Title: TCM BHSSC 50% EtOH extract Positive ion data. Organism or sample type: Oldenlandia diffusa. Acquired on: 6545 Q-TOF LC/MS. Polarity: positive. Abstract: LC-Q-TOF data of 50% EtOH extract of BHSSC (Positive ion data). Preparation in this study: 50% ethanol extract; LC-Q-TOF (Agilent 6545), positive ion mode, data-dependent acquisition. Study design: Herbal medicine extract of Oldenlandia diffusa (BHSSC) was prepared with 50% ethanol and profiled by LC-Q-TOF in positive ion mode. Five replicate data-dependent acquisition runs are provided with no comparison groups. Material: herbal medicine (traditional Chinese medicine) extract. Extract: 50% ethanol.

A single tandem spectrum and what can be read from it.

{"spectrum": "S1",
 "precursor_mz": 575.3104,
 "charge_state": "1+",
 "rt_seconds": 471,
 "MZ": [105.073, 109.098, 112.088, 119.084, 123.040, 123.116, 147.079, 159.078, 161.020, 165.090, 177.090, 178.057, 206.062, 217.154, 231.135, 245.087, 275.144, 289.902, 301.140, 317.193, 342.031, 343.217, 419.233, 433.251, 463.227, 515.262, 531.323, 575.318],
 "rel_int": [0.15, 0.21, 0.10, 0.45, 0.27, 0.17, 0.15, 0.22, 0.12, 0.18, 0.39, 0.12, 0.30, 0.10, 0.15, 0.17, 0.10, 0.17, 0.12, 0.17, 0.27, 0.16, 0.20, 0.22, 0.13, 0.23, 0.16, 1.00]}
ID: Mass differences fit CO2 to 531.323. Low-mass fragments fit 123.116 C9H15+.
